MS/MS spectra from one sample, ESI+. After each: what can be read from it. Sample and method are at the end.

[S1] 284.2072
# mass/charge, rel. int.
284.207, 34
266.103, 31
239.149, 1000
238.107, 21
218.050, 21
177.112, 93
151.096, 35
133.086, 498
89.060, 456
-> [M+NH4]+ of C12H26O6; best candidate, uncertain: 3,6,9,12,15-Pentaoxaheptadecan-1-ol, CCOCCOCCOCCOCCOCCO. Likely class: Organooxygen compounds. Confidence 0.54. Eluted at 2.5 min.
Structure candidates for C12H26O6 [M+NH4]+, most likely first: 3,6,9,12,15-Pentaoxaheptadecan-1-ol, CCOCCOCCOCCOCCOCCO 0.54; something else 0.46
Peak formulas, by exact mass: 284.207 = precursor; 239.149 = C10H23O6+ (C2H7N lost); 133.086 = C6H13O3+; 89.060 = C4H9O2+

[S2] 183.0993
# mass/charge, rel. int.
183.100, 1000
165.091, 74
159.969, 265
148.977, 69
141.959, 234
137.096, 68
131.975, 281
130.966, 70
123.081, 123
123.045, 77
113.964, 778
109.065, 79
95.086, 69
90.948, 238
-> Reads as inorganic or metal-containing ion. A better scan would help confirm this. Confidence 0.78. Eluted at 2.4 min.

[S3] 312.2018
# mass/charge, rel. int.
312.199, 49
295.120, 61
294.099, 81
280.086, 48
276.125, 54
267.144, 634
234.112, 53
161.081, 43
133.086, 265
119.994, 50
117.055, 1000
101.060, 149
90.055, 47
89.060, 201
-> Likely formula C13H26O7 ([M+NH4]+, ion C13H30NO7+). Confidence 0.88. Eluted at 3.3 min.
Structure candidates for C13H26O7 [M+NH4]+, most likely first: CCOCCOCCOCCOCCOCC(=O)OC 0.08; CCOC(=O)CCOCCOCCOCCOCCO 0.07; something else 0.85
Peak formulas, by exact mass: 312.199 = precursor; 267.144 = C11H23O7+ (C2H7N lost); 161.081 = C7H13O4+; 133.086 = C6H13O3+; 117.055 = C5H9O3+; 101.060 = C5H9O2+; 89.060 = C4H9O2+

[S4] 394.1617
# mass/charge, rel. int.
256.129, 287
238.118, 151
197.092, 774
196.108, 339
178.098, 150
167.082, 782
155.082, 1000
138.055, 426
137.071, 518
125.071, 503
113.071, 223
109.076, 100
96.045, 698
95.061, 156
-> Ion formula probably C18H24N3O7+. Confidence 0.60. Eluted at 3.3 min.
Peak formulas, by exact mass: 256.129 = C11H18N3O4+; 238.118 = C11H16N3O3+; 197.092 = C9H13N2O3+; 196.108 = C9H14N3O2+; 178.098 = C9H12N3O+; 167.082 = C8H11N2O2+; 155.082 = C7H11N2O2+; 138.055 = C7H8NO2+; 137.071 = C7H9N2O+; 125.071 = C6H9N2O+; 113.071 = C5H9N2O+; 109.076 = C6H9N2+; 96.045 = C5H6NO+; 95.061 = C5H7N2+

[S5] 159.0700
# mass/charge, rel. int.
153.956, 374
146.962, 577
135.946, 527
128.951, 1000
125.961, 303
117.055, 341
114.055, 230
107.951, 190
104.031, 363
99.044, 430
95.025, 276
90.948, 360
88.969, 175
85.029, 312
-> Reads as inorganic or metal-containing ion. A better scan would help confirm this. Confidence 0.78. Eluted at 3.3 min.

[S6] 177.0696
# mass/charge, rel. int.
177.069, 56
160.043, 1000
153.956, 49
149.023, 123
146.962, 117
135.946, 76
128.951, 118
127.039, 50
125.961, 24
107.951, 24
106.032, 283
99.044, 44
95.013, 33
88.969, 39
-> Likely formula C6H12N2O2S ([M+H]+, ion C6H13N2O2S+). Likely class: Carboxylic acids and derivatives. Confidence 0.73. Eluted at 2.7 min.
Peak formulas, by exact mass: 177.069 = precursor; 160.043 = C6H10NO2S+ (NH3 lost); 106.032 = C3H8NOS+ (C3H5NO lost); 99.044 = C5H7O2+ (CH6N2S lost)

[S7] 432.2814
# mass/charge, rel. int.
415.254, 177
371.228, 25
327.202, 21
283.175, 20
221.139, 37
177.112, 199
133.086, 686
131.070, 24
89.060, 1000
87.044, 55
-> [M+NH4]+ of C18H38O10, probably Nonaethylene glycol, OCCOCCOCCOCCOCCOCCOCCOCCOCCO. Likely class: Organooxygen compounds. Confidence 0.88. Eluted at 3.8 min.
Structure candidates for C18H38O10 [M+NH4]+, most likely first: Nonaethylene glycol, OCCOCCOCCOCCOCCOCCOCCOCCOCCO 0.88; something else 0.12
Peak formulas, by exact mass: 415.254 = C18H39O10+ (NH3 lost); 177.112 = C8H17O4+ (piece *CCOCCOCCOCCO); 133.086 = C6H13O3+ (piece *CCOCCOCCO); 89.060 = C4H9O2+ (piece *CCOCCO); 87.044 = C4H7O2+

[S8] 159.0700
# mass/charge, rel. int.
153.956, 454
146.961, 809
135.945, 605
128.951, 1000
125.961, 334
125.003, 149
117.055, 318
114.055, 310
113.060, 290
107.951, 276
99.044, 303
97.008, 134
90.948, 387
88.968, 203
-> Reads as inorganic or metal-containing ion. A better scan would help confirm this. Confidence 0.78. Eluted at 3.7 min.

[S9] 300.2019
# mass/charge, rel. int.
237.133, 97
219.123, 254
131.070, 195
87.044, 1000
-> [M+NH4]+ of C12H26O7; best candidate, uncertain: Hexaethylene glycol, OCCOCCOCCOCCOCCOCCO. Confidence 0.61. Eluted at 3.7 min.
Structure candidates for C12H26O7 [M+NH4]+, most likely first: Hexaethylene glycol, OCCOCCOCCOCCOCCOCCO 0.61; something else 0.39
Peak formulas, by exact mass: 237.133 = C10H21O6+ (C2H9NO lost); 219.123 = C10H19O5+ (C2H11NO2 lost); 131.070 = C6H11O3+; 87.044 = C4H7O2+

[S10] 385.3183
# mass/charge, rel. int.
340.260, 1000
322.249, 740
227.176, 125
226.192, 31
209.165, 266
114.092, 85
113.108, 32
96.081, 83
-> Tentative formulas, best first: C20H41N4O3+ 0.62. The first would be C20H40N4O3 as [M+H]+. If C20H41N4O3+: peaks explained: 340.260 C18H34N3O3+, 322.249 C18H32N3O2+, 227.176 C12H23N2O2+, 209.165 C12H21N2O+, 114.092 C6H12NO+, 96.081 C6H10N+. Losses from the precursor: C2H7N to 340.260. Eluted at 3.7 min.

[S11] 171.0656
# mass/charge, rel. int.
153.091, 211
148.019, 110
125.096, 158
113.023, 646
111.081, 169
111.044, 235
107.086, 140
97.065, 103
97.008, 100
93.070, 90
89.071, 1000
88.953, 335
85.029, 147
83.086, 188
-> Composition C8H11O4+; not identified further. Eluted at 3.6 min.

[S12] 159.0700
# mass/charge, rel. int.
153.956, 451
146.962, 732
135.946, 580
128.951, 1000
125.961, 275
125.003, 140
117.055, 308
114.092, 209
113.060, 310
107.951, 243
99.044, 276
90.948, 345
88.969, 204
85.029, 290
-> Reads as inorganic or metal-containing ion. A better scan would help confirm this. Confidence 0.78. Eluted at 2.6 min.

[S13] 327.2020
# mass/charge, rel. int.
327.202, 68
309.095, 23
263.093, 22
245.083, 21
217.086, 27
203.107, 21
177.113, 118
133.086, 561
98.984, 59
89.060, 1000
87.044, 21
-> Tentatively heptaethylene glycol, OCCOCCOCCOCCOCCOCCOCCO or a related isomer (C14H30O8, [M+H]+). Confidence 0.69. Eluted at 3.2 min.
Structure candidates for C14H30O8 [M+H]+, most likely first: heptaethylene glycol, OCCOCCOCCOCCOCCOCCOCCO 0.14; something else 0.86
Peak formulas, by exact mass: 327.202 = precursor; 177.113 = C8H17O4+; 133.086 = C6H13O3+; 89.060 = C4H9O2+

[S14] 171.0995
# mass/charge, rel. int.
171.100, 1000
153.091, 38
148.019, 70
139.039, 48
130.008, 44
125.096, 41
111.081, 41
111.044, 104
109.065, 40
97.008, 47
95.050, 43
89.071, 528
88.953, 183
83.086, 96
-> Composition C7H16NaO3+; not identified further. This ion alone may not settle the call. Eluted at 3.1 min.

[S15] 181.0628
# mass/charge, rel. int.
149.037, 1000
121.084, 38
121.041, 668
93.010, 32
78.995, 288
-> Ion formula probably C6H14O4P+. Confidence 0.74. Eluted at 3.0 min.
Peak formulas, by exact mass: 149.037 = C5H10O3P+ (CH4O lost)

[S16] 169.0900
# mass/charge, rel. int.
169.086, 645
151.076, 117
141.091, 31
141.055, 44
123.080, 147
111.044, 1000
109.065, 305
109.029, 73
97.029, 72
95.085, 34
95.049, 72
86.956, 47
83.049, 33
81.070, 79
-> Unknown. Eluted at 3.3 min.

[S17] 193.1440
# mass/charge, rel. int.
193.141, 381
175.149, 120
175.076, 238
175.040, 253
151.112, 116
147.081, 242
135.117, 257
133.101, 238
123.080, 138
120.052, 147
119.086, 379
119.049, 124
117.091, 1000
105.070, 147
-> Likely formula C9H20O4 ([M+H]+, ion C9H21O4+). Eluted at 3.3 min.

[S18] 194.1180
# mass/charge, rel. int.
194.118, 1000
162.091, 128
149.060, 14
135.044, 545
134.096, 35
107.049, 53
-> Likely formula C11H15NO2 ([M+H]+, ion C11H16NO2+). Confidence 0.78. Eluted at 2.5 min.
Peak formulas, by exact mass: 194.118 = precursor; 162.091 = C10H12NO+ (CH4O lost); 135.044 = C8H7O2+ (C3H9N lost); 134.096 = C9H12N+ (C2H4O2 lost); 107.049 = C7H7O+ (C4H9NO lost)

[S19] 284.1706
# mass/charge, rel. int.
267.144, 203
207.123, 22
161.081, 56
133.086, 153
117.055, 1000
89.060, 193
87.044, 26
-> [M+NH4]+ of C11H22O7; best candidate, uncertain: COC(=O)COCCOCCOCCOCCO. Likely class: Carboxylic acids and derivatives. Confidence 0.69. Eluted at 3.3 min.
Structure candidates for C11H22O7 [M+NH4]+, most likely first: COC(=O)COCCOCCOCCOCCO 0.69; something else 0.31
Peak formulas, by exact mass: 267.144 = C11H23O7+ (NH3 lost); 133.086 = C6H13O3+; 117.055 = C5H9O3+; 89.060 = C4H9O2+

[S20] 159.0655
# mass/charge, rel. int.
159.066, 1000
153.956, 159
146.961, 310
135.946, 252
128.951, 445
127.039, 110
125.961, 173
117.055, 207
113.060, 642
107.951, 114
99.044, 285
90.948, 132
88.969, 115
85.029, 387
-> Likely formula C7H10O4 ([M+H]+, ion C7H11O4+). Eluted at 3.4 min.

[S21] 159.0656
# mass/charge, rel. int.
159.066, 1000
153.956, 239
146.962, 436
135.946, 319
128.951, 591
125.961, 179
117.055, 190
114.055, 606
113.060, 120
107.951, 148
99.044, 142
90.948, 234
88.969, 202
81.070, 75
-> Ion formula probably C7H11O4+. A better scan would help confirm this. Some main peaks are unassigned, so the spectrum may be mixed. Eluted at 2.8 min.

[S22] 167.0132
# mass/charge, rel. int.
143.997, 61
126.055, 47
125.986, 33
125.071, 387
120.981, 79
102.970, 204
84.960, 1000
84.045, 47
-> Reads as calcium adduct ion (CaC5H7N2O2+). Confidence 0.65. Eluted at 2.4 min.

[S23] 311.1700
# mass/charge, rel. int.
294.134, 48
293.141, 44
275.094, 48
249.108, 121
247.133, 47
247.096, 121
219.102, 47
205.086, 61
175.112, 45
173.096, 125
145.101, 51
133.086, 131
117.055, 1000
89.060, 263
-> Tentatively COC(=O)COCCOCCOCCOCCOCCO or a related isomer (C13H26O8, [M+H]+). Confidence 0.51. Eluted at 3.8 min.
Structure candidates for C13H26O8 [M+H]+, most likely first: COC(=O)COCCOCCOCCOCCOCCO 0.20; something else 0.80
Peak formulas, by exact mass: 175.112 = C12H15O+; 145.101 = C11H13+; 133.086 = C6H13O3+; 117.055 = C5H9O3+; 89.060 = C4H9O2+

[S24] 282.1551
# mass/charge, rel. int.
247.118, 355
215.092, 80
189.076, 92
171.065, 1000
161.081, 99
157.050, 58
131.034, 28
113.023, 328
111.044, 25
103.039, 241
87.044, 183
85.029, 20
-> Likely formula C11H20O7 ([M+NH4]+, ion C11H24NO7+). Confidence 0.87. Eluted at 3.5 min.
Peak formulas, by exact mass: 247.118 = C11H19O6+ (H2O + NH3 lost); 215.092 = C10H15O5+ (CH9NO2 lost); 189.076 = C8H13O5+ (C3H11NO2 lost); 171.065 = C8H11O4+; 161.081 = C7H13O4+; 113.023 = C5H5O3+; 103.039 = C4H7O3+; 87.044 = C4H7O2+

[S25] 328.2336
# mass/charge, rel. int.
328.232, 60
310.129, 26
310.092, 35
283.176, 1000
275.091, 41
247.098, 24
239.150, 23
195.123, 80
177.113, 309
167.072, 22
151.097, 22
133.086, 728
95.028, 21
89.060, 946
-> [M+NH4]+ of C14H30O7; best candidate, uncertain: CCOCCOCCOCCOCCOCCOCCO. Likely class: Organooxygen compounds. Confidence 0.63. Eluted at 2.8 min.
Structure candidates for C14H30O7 [M+NH4]+, most likely first: CCOCCOCCOCCOCCOCCOCCO 0.63; something else 0.37
Peak formulas, by exact mass: 328.232 = precursor; 283.176 = C12H27O7+ (C2H7N lost); 195.123 = C8H19O5+; 177.113 = C8H17O4+; 133.086 = C6H13O3+; 89.060 = C4H9O2+

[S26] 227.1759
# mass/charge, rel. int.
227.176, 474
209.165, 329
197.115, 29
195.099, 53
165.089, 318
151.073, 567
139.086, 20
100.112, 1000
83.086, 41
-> Likely formula C12H22N2O2 ([M+H]+, ion C12H23N2O2+). Confidence 0.77. Eluted at 2.9 min.
Structure candidates for C12H22N2O2 [M+H]+, most likely first: 1,8-diazacyclotetradecane-2,7-dione, O=C1CCCCC(=O)NCCCCCCN1 0.41; something else 0.59
Peak formulas, by exact mass: 227.176 = precursor; 209.165 = C12H21N2O+ (H2O lost); 100.112 = C6H14N+; 83.086 = C6H11+

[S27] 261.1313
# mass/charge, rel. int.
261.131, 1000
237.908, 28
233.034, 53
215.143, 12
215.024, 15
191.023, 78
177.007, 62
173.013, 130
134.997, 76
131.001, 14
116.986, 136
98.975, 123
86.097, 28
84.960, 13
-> Low-mass fragments fit 86.097 C5H12N+. Often a marker: 86.097 (leucine or isoleucine immonium); isomers are possible. Eluted at 2.5 min.

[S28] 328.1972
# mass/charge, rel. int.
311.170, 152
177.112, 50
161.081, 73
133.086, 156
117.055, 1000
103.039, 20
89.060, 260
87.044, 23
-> [M+NH4]+ of C13H26O8, probably COC(=O)COCCOCCOCCOCCOCCO. Likely class: Carboxylic acids and derivatives. Confidence 0.73. Eluted at 3.7 min.
Structure candidates for C13H26O8 [M+NH4]+, most likely first: COC(=O)COCCOCCOCCOCCOCCO 0.73; something else 0.27
Peak formulas, by exact mass: 311.170 = C13H27O8+ (NH3 lost); 177.112 = C8H17O4+ (piece *CCOCCOCCOCCO); 161.081 = C7H13O4+; 133.086 = C6H13O3+ (piece *CCOCCOCCO); 117.055 = C5H9O3+; 89.060 = C4H9O2+ (piece *CCOCCO)

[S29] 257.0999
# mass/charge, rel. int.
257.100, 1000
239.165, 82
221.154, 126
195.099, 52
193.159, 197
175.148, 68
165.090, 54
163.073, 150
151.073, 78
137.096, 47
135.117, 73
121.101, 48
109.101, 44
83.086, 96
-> Likely formula C10H18O6 ([M+Na]+, ion C10H18NaO6+). This ion alone may not settle the call. Confidence 0.90. Eluted at 3.8 min.
Peak formulas, by exact mass: 257.100 = precursor; 195.099 = C9H16NaO3+ (CH2O3 lost); 165.090 = C8H14NaO2+ (C2H4O4 lost); 163.073 = C8H12NaO2+ (C2H6O4 lost); 151.073 = C7H12NaO2+; 137.096 = C9H13O+; 121.101 = C9H13+; 109.101 = C8H13+; 83.086 = C6H11+

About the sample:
Source given for the study: environmental samples
Acquired on: Q Exactive
Material: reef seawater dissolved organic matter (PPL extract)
Extract: solid-phase extraction (PPL)
Setting: coral reef, Moorea
Dataset: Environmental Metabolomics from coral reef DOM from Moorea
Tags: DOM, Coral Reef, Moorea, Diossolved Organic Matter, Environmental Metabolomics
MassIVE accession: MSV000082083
